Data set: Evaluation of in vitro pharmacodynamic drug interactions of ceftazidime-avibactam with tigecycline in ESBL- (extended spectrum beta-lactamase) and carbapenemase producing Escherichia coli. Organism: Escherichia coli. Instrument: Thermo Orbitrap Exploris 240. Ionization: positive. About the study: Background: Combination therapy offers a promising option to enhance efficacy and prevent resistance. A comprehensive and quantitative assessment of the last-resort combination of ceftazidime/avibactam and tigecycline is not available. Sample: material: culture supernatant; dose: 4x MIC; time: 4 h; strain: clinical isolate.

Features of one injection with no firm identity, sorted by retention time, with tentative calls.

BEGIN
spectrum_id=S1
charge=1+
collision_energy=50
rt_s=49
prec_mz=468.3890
55.054  0.14 "C4H7+"; 57.070  0.58 "C4H9+"
62.060  0.10; 67.054  0.16 "C5H7+"
69.070  0.18 "C5H9+"; 70.065  1.00
71.068  0.17; 71.086  0.27 "C5H11+"
73.065  0.11 "C4H9O+"; 81.070  0.12 "C6H9+"
85.101  0.12 "C6H13+"; 86.096  0.13
89.060  0.68; 95.085  0.11 "C7H11+"
96.081  0.52; 97.084  0.16
98.097  0.50; 112.112  0.32
113.115  0.19; 133.086  0.16
176.107  0.11 "C11H14NO+"; 209.166  0.13
212.184  0.12; 229.155  0.12
230.158  0.11; 311.293  0.12
393.381  0.10
END
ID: The ion is C24H54NO7+. Class: Organooxygen compounds. A better scan would help confirm this. Estimated probability 0.91.

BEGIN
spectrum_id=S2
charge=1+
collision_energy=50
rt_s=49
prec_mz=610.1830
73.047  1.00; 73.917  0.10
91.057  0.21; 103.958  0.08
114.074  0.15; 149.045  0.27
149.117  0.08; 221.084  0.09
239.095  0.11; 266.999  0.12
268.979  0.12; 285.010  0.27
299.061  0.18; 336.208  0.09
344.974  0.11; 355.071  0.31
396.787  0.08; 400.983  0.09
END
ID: Likely siloxane background ion. Estimated probability 0.95.

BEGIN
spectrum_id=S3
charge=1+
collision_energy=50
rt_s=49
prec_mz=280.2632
53.040  0.07; 55.054  0.88 "C4H7+"
57.070  0.37 "C4H9+"; 67.054  0.75 "C5H7+"
69.070  0.84 "C5H9+"; 70.065  0.08 "C4H8N+"
71.086  0.15 "C5H11+"; 79.054  0.18 "C6H7+"
81.070  1.00 "C6H9+"; 83.049  0.08 "C5H7O+"
83.085  0.54 "C6H11+"; 86.059  0.08 "C4H8NO+"
91.054  0.16 "C7H7+"; 93.070  0.25 "C7H9+"
95.086  0.96 "C7H11+"; 97.065  0.13 "C6H9O+"
97.101  0.26 "C7H13+"; 100.075  0.09 "C5H10NO+"
105.070  0.17 "C8H9+"; 107.086  0.14 "C8H11+"
109.101  0.48 "C8H13+"; 114.091  0.14 "C6H12NO+"
119.086  0.25 "C9H11+"; 123.117  0.21 "C9H15+"
133.101  0.21 "C10H13+"; 147.118  0.16 "C11H15+"
161.132  0.08; 163.148  0.09 "C12H19+"
167.008  0.07; 245.227  0.12 "C18H29+ (loss of H2O + NH3)"
263.238  0.19 "C18H31O+ (loss of NH3)"
END
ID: A weak lead: FA 18:2 amide, C18H33NO, [M+H]+. Estimated probability 0.65.

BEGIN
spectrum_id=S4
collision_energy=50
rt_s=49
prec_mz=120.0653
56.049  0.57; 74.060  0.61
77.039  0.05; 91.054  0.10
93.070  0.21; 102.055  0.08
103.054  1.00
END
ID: The ion is C4H10NO3+.

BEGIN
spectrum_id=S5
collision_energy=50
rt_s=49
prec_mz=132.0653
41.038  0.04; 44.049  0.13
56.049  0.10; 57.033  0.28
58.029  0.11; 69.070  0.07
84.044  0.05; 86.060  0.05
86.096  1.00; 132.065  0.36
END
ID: The ion is C5H10NO3+. Much of the strong signal is not assigned to this ion. The spectrum may be mixed.

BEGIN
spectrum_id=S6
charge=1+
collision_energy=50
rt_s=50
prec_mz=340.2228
54.034  0.06 "C3H4N+"; 55.054  0.14 "C4H7+"
59.049  0.08 "C3H7O+"; 69.070  0.24 "C5H9+"
70.065  0.21 "C4H8N+"; 72.081  0.20 "C4H10N+"
82.065  0.63 "C5H8N+"; 83.068  0.22
86.096  0.54 "C5H12N+"; 97.028  0.06 "C5H5O2+"
98.060  0.05 "C5H8NO+"; 98.097  0.10 "C6H12N+"
110.060  0.08 "C6H8NO+"; 111.044  0.08 "C6H7O2+"
114.055  0.43 "C5H8NO2+"; 124.112  0.07 "C8H14N+"
128.071  0.10 "C6H10NO2+"; 129.054  0.07 "C6H9O3+"
139.086  0.08 "C7H11N2O+"; 153.138  0.21 "C9H17N2+"
154.142  0.23; 163.123  0.07 "C10H15N2+"
164.108  0.05; 164.127  0.08
181.134  0.72 "C10H17N2O+"; 182.118  0.38 "C10H16NO2+"
182.137  1.00; 196.134  0.10
209.129  0.05; 210.131  0.06
END
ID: Ion formula probably C17H30N3O4+. Class: Carboxylic acids and derivatives. A better scan would help confirm this. Estimated probability 0.72.

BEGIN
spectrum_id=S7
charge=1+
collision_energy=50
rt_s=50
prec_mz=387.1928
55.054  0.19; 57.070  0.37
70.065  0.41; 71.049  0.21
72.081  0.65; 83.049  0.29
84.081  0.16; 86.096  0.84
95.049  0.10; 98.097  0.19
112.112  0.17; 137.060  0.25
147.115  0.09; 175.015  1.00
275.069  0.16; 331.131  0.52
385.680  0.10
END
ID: Mass differences fit C4H8 to 331.131. Low-mass fragments fit 137.060 C8H9O2+, 112.112 C7H14N+, 98.097 C6H12N+, 95.049 C6H7O+, 86.096 C5H12N+, 84.081 C5H10N+, 83.049 C5H7O+, 72.081 C4H10N+, 71.049 C4H7O+, 70.065 C4H8N+, 57.070 C4H9+, 55.054 C4H7+.

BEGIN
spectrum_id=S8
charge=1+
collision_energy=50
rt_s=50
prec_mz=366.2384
70.065  0.57 "C4H8N+"; 72.081  0.39 "C4H10N+"
86.096  0.52 "C5H12N+"; 94.064  0.25 "C6H8N+"
136.076  0.66 "C8H10NO+"; 140.070  0.29 "C7H10NO2+"
153.103  0.23 "C8H13N2O+"; 207.149  0.66 "C12H19N2O+"
221.166  0.46; 253.154  0.38 "C13H21N2O3+"
267.169  0.86; 366.240  1.00 "C19H32N3O4+ (precursor)"
END
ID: Ion formula probably C19H32N3O4+. Another ion of the same compound would help confirm this. Estimated probability 0.82.

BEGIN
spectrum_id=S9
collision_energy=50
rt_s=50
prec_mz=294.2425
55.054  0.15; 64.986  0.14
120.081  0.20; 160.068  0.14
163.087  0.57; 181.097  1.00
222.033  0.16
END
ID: The ion is C18H32NO2+. A better scan would help confirm this. Much of the strong signal is not assigned to this ion.

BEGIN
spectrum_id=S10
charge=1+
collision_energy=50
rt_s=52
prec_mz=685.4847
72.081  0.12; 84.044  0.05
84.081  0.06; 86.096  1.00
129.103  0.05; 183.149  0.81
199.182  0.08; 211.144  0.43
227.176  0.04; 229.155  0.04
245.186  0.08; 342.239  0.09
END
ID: Ranked ion formulas (unconfirmed): C33H69N2O12+ (score 0.28, explains 79%); C34H65N6O8+ (score 0.27, explains 79%). Low-mass fragments fit 129.103 C6H13N2O+, 86.096 C5H12N+, 84.081 C5H10N+, 72.081 C4H10N+.

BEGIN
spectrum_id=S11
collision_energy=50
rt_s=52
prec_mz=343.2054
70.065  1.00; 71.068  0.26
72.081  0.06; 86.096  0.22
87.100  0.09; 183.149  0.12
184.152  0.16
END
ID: Likely formula C16H27N3O5 ([M+H]+, ion C16H28N3O5+). The selected precursor is its M+1 isotope peak. Estimated probability 0.91. The spectrum may be mixed.

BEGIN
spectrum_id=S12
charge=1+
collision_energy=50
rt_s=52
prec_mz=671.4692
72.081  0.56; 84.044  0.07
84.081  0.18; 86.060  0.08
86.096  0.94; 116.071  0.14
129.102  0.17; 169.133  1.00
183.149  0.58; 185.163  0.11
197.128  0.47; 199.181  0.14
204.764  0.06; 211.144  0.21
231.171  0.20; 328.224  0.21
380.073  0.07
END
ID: Ranked ion formulas (unconfirmed): C33H63N6O8+ (score 0.62, explains 89%). If right, neutral C33H62N6O8, [M+H]+. If C33H63N6O8+: main product ions: 211.144 C11H19N2O2+, 199.181 C11H23N2O+, 197.128 C10H17N2O2+, 183.149 C10H19N2O+, 169.133 C9H17N2O+, 129.102 C6H13N2O+, 116.071 C5H10NO2+, 86.096 C5H12N+, 86.060 C4H8NO+, 84.081 C5H10N+, 84.044 C4H6NO+, 72.081 C4H10N+.

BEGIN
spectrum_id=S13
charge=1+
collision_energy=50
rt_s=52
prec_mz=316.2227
55.054  0.09 "C4H7+"; 72.081  1.00 "C4H10N+"
86.096  0.11 "C5H12N+"; 171.149  0.15 "C9H19N2O+"
END
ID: Likely CC(C)C(N)C(=O)NC(C(=O)NC(C(=O)O)C(C)C)C(C)C or a close isomer (C15H29N3O4, [M+H]+). Class: Polypeptides. Estimated probability 0.77.
Structure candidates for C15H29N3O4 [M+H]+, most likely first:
0.77 CC(C)C(N)C(=O)NC(C(=O)NC(C(=O)O)C(C)C)C(C)C
0.23 not listed

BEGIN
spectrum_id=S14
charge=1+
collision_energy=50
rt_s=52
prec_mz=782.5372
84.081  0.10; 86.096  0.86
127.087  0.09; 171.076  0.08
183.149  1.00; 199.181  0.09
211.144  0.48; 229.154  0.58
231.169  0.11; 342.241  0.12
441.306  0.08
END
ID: Low-mass fragments fit 127.087 C6H11N2O+, 86.096 C5H12N+, 84.081 C5H10N+.

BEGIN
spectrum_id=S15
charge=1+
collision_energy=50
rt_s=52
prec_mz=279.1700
70.065  0.13 "C4H8N+"; 86.096  0.49 "C5H12N+"
103.054  0.07 "C8H7+"; 120.081  1.00 "C8H10N+"
END
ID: [M+H]+ of C15H22N2O3; a weak lead is H-Leu-Phe-OH, CC(C)CC(N)C(=O)NC(Cc1ccccc1)C(=O)O or something close to it. Class: Carboxylic acids and derivatives. Estimated probability 0.69.
Structure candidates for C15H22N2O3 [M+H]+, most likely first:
0.16 H-Leu-Phe-OH, CC(C)CC(N)C(=O)NC(Cc1ccccc1)C(=O)O
0.11 Phenylalanylisoleucine, CCC(C)C(NC(=O)C(N)Cc1ccccc1)C(=O)O
0.08 H-Ile-Phe, CCC(C)C(N)C(=O)NC(Cc1ccccc1)C(=O)O
0.03 H-Phe-Leu-OH, CC(C)CC(NC(=O)C(N)Cc1ccccc1)C(=O)O
0.62 not listed

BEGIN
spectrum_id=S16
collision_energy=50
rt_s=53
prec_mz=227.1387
68.049  0.14 "C4H6N+"; 69.070  0.12 "C5H9+"
70.065  0.06 "C4H8N+"; 82.065  0.07 "C5H8N+"
86.060  0.12 "C4H8NO+"; 86.096  1.00 "C5H12N+"
105.070  0.11 "C8H9+"; 114.055  0.04 "C5H8NO2+"
124.112  0.05 "C8H14N+"; 153.139  0.12 "C9H17N2+ (loss of C2H2O3)"
181.133  0.13 "C10H17N2O+ (loss of CH2O2)"; 227.138  0.07 "C11H19N2O3+ (precursor)"
END
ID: Likely formula C11H18N2O3 ([M+H]+, ion C11H19N2O3+). Class: Carboxylic acids and derivatives. Estimated probability 0.89. The spectrum may be mixed.
Structure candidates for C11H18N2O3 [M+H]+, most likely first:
0.06 CC(C)CC1NC(=O)C2C(O)CCN2C1=O
0.06 CCC(C)C1NC(=O)C2C(O)CCN2C1=O
0.05 CC(C)CC1N=C(O)C2CCC(O)N2C1=O
0.04 Staphyloamide A, CCC(C)C1NC(=O)C2(O)CCCN2C1=O
0.79 not listed
